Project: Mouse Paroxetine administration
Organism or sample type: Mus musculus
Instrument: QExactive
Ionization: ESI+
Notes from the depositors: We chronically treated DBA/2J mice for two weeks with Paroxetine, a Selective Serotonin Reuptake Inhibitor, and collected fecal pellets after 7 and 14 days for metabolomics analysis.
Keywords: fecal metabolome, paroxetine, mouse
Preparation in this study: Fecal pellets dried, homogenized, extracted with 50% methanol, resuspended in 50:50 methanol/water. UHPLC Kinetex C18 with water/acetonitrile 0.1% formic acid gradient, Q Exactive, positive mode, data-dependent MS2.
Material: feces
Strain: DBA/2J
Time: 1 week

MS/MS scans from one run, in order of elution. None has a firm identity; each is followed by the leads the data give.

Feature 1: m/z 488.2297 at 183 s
strong (>30%): 70.0656 [C4H8N+] 302.1497 [C16H20N3O3+] 229.1551 [C11H21N2O3+] 159.0920 [C10H11N2+] 170.0603 [C11H8NO+]
medium (5-30%): 86.0967 [C5H12N+] 130.0653 [C9H8N+] 188.0708 [C11H10NO2+] 120.0810 205.0976 [C11H13N2O2+] 239.1184 [C15H15N2O+] 256.1445 [C15H18N3O+] 284.1397 [C16H18N3O2+] 488.2291 [C27H30N5O4+ precursor] 303.1522 140.0684 233.1652 [C14H21N2O+] 263.1403 [C14H19N2O3+] 471.2029 [C27H27N4O4+ (loss of NH3)]
weak (<5%): 72.0811 [C4H10N+] 116.0708 [C5H10NO2+] 443.2094 [C26H27N4O3+ (loss of CH3NO)] 294.1234 [C17H16N3O2+]
ID: Likely NC(Cc1c[nH]c2ccccc12)C(=O)N1CCCC1C(=O)NC(Cc1c[nH]c2ccccc12)C(=O)O or a close isomer (C27H29N5O4, [M+H]+).
Ranked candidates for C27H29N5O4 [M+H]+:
  NC(Cc1c[nH]c2ccccc12)C(=O)N1CCCC1C(=O)NC(Cc1c[nH]c2ccccc12)C(=O)O 74%
  other 26%

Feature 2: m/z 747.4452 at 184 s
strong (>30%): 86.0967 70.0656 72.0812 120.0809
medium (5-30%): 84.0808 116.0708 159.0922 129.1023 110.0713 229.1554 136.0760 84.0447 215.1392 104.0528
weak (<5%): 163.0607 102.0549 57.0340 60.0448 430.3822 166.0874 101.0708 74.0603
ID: Small ions: 159.0922 C10H11N2+, 136.0760 C8H10NO+, 116.0708 C5H10NO2+, 110.0713 C5H8N3+, 86.0967 C5H12N+, 84.0808 C5H10N+, 84.0447 C4H6NO+, 72.0812 C4H10N+, 70.0656 C4H8N+. Often a marker: 159.0922 (tryptophan immonium), 86.0967 (leucine or isoleucine immonium), 84.0808 (lysine or pipecolate immonium); isomers are possible. No confident formula. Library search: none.

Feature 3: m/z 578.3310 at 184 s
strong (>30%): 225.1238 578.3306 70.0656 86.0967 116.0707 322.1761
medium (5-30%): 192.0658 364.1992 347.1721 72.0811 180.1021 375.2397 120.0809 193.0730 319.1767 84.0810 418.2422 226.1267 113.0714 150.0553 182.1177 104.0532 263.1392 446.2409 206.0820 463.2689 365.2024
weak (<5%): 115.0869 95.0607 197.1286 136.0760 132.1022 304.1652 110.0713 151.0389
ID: Small ions: 116.0707 C5H10NO2+, 113.0714 C5H9N2O+, 86.0967 C5H12N+, 84.0810 C5H10N+, 72.0811 C4H10N+, 70.0656 C4H8N+. Often a marker: 86.0967 (leucine or isoleucine immonium), 70.0656 (proline immonium); isomers are possible. No confident formula. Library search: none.

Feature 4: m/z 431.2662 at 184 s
strong (>30%): 272.1757 [C16H22N3O+] 159.0920 [C10H11N2+] 255.1494 [C16H19N2O+] 86.0966 [C5H12N+] 187.0868 [C11H11N2O+] 170.0602 [C11H8NO+]
medium (5-30%): 200.1435 [C14H18N+] 130.0653 [C9H8N+] 300.1703 [C17H22N3O2+] 273.1793 141.1024 [C7H13N2O+] 227.1548 [C15H19N2+] 132.0810 [C9H10N+] 144.0810 [C10H10N+] 116.0707 [C5H10NO2+] 256.1529 70.0655 [C4H8N+] 210.1279 [C15H16N+] 245.1861 [C12H25N2O3+] 283.1437 [C17H19N2O2+] 160.0955
weak (<5%): 198.1278 [C14H16N+] 301.1754 145.0754 [C9H9N2+] 72.0812 [C4H10N+]
ID: [M+H]+ of C23H34N4O4; a weak lead is CCC(C)C(NC(=O)C(N)Cc1c[nH]c2ccccc12)C(=O)NC(CC(C)C)C(=O)O or something close to it.
Ranked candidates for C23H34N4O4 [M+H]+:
  CCC(C)C(NC(=O)C(N)Cc1c[nH]c2ccccc12)C(=O)NC(CC(C)C)C(=O)O 13%
  CCC(C)C(NC(=O)C(CC(C)C)NC(=O)C(N)Cc1c[nH]c2ccccc12)C(=O)O 11%
  CCC(C)C(NC(=O)C(NC(=O)C(N)Cc1c[nH]c2ccccc12)C(C)CC)C(=O)O 9%
  CC(C)CC(NC(=O)C(CC(C)C)NC(=O)C(N)Cc1c[nH]c2ccccc12)C(=O)O 9%
  other 58%

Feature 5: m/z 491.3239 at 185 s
strong (>30%): 86.0966 [C5H12N+] 185.1650 [C10H21N2O+] 213.1600 [C11H21N2O2+] 279.1702 [C15H23N2O3+]
medium (5-30%): 120.0809 72.0811 [C4H10N+] 70.0655 [C4H8N+] 166.0862 [C9H12NO2+]
weak (<5%): 233.1653 [C14H21N2O+] 87.0998 280.1734
ID: [M+H]+ of C26H42N4O5; a weak lead is CC(C)CC(N)C(=O)NC(CC(C)C)C(=O)NC(C(=O)NC(Cc1ccccc1)C(=O)O)C(C)C or something close to it. Class: Polypeptides.

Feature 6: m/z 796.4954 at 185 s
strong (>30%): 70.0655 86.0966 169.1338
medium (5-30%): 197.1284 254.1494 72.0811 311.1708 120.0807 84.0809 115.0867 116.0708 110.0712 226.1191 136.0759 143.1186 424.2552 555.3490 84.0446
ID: Small ions: 143.1186 C7H15N2O+, 116.0708 C5H10NO2+, 115.0867 C5H11N2O+, 110.0712 C5H8N3+, 86.0966 C5H12N+, 84.0809 C5H10N+, 84.0446 C4H6NO+, 72.0811 C4H10N+, 70.0655 C4H8N+. Often a marker: 86.0966 (leucine or isoleucine immonium), 70.0655 (proline immonium); isomers are possible. No confident formula. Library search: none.

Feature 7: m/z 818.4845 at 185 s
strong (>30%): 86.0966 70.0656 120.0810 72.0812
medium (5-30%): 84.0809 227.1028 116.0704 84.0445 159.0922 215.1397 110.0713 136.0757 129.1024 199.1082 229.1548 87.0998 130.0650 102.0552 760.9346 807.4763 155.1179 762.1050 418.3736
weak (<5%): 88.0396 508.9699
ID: Small ions: 159.0922 C10H11N2+, 130.0650 C9H8N+, 116.0704 C5H10NO2+, 110.0713 C5H8N3+, 102.0552 C4H8NO2+, 86.0966 C5H12N+, 84.0809 C5H10N+, 84.0445 C4H6NO+, 72.0812 C4H10N+, 70.0656 C4H8N+. Often a marker: 86.0966 (leucine or isoleucine immonium), 84.0809 (lysine or pipecolate immonium), 70.0656 (proline immonium); isomers are possible. No confident formula. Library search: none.

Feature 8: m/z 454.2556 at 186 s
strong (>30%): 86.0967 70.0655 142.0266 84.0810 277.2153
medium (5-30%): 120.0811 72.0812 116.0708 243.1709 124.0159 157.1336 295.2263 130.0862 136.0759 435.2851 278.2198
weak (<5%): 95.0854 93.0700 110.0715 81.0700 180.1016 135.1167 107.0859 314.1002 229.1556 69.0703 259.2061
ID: Small ions: 116.0708 C5H10NO2+, 86.0967 C5H12N+, 84.0810 C5H10N+, 72.0812 C4H10N+, 70.0655 C4H8N+. Often a marker: 86.0967 (leucine or isoleucine immonium), 84.0810 (lysine or pipecolate immonium), 70.0655 (proline immonium); isomers are possible. Formula candidates: C22H36N3O7+ 0.09. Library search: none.

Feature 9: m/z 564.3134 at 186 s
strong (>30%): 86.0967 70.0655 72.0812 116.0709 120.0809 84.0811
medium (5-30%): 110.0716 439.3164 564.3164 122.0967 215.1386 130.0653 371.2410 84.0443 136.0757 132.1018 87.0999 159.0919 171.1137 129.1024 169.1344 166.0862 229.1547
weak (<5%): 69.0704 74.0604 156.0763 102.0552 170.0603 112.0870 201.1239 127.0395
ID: Small ions: 169.1344 C9H17N2O+, 159.0919 C10H11N2+, 130.0653 C9H8N+, 122.0967 C8H12N+, 116.0709 C5H10NO2+, 86.0967 C5H12N+, 84.0811 C5H10N+, 84.0443 C4H6NO+, 72.0812 C4H10N+, 70.0655 C4H8N+. Often a marker: 86.0967 (leucine or isoleucine immonium), 84.0811 (lysine or pipecolate immonium), 70.0655 (proline immonium); isomers are possible. No confident formula. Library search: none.

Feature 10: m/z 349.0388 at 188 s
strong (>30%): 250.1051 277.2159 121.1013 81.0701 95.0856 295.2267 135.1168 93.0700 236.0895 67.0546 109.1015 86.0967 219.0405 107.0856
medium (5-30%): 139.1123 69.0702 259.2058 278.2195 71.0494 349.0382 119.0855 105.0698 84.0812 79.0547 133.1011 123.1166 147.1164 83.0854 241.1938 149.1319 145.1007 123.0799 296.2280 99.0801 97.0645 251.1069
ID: Small ions: 147.1164 C11H15+, 145.1007 C11H13+, 139.1123 C9H15O+, 135.1168 C10H15+, 133.1011 C10H13+, 123.1166 C9H15+, 121.1013 C9H13+, 119.0855 C9H11+, 109.1015 C8H13+, 107.0856 C8H11+, 105.0698 C8H9+, 95.0856 C7H11+, 93.0700 C7H9+, 86.0967 C5H12N+, 84.0812 C5H10N+, 83.0854 C6H11+, 81.0701 C6H9+, 79.0547 C6H7+, 71.0494 C4H7O+, 69.0702 C5H9+, 67.0546 C5H7+. Often a marker: 86.0967 (leucine or isoleucine immonium), 84.0812 (lysine or pipecolate immonium); isomers are possible. No confident formula. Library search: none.

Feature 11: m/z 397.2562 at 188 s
strong (>30%): 397.2568 [C18H33N6O4+ precursor]
medium (5-30%): 312.1701 70.0654 [C4H8N+] 86.0967 [C5H12N+] 267.1490 116.0705 [C5H10NO2+]
weak (<5%): 84.0809 [C5H10N+] 72.0811 [C4H10N+] 120.0808 379.2471 [C18H31N6O3+ (loss of H2O)] 380.1968 168.1024 [C9H14NO2+] 110.0711 [C5H8N3+] 379.2964 249.1390 189.0478 335.1744 95.0856 [C7H11+] 107.0854 [C8H11+] 183.0922 [C12H11N2+] 136.0759 [C8H10NO+] 182.1176 [C10H16NO2+] 323.1640 239.1380 130.0863 [C6H12NO2+] 93.0703 [C7H9+] 344.2593 107.0495 [C7H7O+] 127.0393 [C6H7O3+] 352.2052 125.0964 [C8H13O+] 343.2464 [C15H31N6O3+ (loss of C3H2O)] 156.0770 [C6H10N3O2+] 361.2854 314.9098
ID: Tentative composition C18H33N6O4+. This spectrum alone may not be enough to confirm it.

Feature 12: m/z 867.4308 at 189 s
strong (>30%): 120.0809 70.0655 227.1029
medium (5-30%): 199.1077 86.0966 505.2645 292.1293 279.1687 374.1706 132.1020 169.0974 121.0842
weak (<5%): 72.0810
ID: Small ions: 86.0966 C5H12N+, 70.0655 C4H8N+. Often a marker: 86.0966 (leucine or isoleucine immonium), 70.0655 (proline immonium); isomers are possible. No confident formula. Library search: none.

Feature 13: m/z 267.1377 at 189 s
strong (>30%): 107.0492 [C7H7O+] 133.0649 [C9H9O+]
medium (5-30%): 267.1377 [C18H19O2+ precursor] 147.0806 [C10H11O+] 159.0806 [C11H11O+] 121.0648 [C8H9O+] 108.0526 253.1183 173.0963 [C12H13O+ (loss of C6H6O)]
ID: Ion C18H19O2+, likely [M+H]+ of C18H18O2; structure open.
Ranked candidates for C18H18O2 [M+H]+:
  4b,5,6,10b,11,12-hexahydrochrysene-2,8-diol, Oc1ccc2c(c1)CCC1c3ccc(O)cc3CCC21 8%
  Oc1ccc2c(c1)CCC1(C2)Cc2ccc(O)cc2C1 5%
  Oc1ccc2c(c1)CC1(CC2)Cc2ccc(O)cc2C1 4%
  other 83%

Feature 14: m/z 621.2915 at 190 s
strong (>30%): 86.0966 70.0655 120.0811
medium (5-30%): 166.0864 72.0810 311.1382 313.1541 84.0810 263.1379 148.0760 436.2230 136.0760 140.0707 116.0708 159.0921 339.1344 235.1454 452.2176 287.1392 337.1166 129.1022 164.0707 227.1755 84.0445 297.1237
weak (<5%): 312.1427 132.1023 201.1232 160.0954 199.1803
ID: Small ions: 159.0921 C10H11N2+, 136.0760 C8H10NO+, 116.0708 C5H10NO2+, 86.0966 C5H12N+, 84.0810 C5H10N+, 84.0445 C4H6NO+, 72.0810 C4H10N+, 70.0655 C4H8N+. Often a marker: 86.0966 (leucine or isoleucine immonium), 84.0810 (lysine or pipecolate immonium), 70.0655 (proline immonium); isomers are possible. No confident formula. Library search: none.

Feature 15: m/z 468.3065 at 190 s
strong (>30%): 468.3069 [C24H42N3O6+ precursor] 156.0770 [C6H10N3O2+] 110.0714 [C5H8N3+]
medium (5-30%): 86.0966 [C5H12N+] 70.0655 [C4H8N+] 84.0810 [C5H10N+] 72.0812 [C4H10N+] 120.0808 116.0705 [C5H10NO2+] 422.3015 [C23H40N3O4+ (loss of CH2O2)] 95.0605 [C5H7N2+] 81.0700 [C6H9+] 277.2155 [C18H29O2+] 109.1014 [C8H13+] 98.9842 130.0864 [C6H12NO2+] 140.0687 67.0546 [C5H7+] 95.0855 [C7H11+] 84.0445 [C4H6NO+]
ID: Tentative composition C24H42N3O6+. A better scan would help confirm this.

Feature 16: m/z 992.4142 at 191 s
strong (>30%): 70.0655 [C4H8N+] 136.0760 [C8H10NO+] 86.0967 [C5H12N+] 188.0705 [C11H10NO2+]
medium (5-30%): 159.0919 [C10H11N2+] 314.1492 72.0811 [C4H10N+] 120.0805 181.0987 270.1237 [C15H16N3O2+] 116.0710 [C5H10NO2+] 125.0711 [C6H9N2O+] 324.2525 130.0646 [C9H8N+] 75.8772
ID: Likely Legumenin, CC(C)C1NC(=O)C2NC(=O)C(Cc3ccc(O)cc3)NC(=O)C3CCCN3C(=O)C3CC(Oc4ccc(cc4)CC(NC1=O)C(=O)NC(C(C)O)C(=O)NC(C(=O)O)Cc1cn2c2ccccc12)C(=O)N3 or a close isomer (C50H57N9O13, [M+H]+).
Ranked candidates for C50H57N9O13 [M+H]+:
  Legumenin, CC(C)C1NC(=O)C2NC(=O)C(Cc3ccc(O)cc3)NC(=O)C3CCCN3C(=O)C3CC(Oc4ccc(cc4)CC(NC1=O)C(=O)NC(C(C)O)C(=O)NC(C(=O)O)Cc1cn2c2ccccc12)C(=O)N3 38%
  other 62%
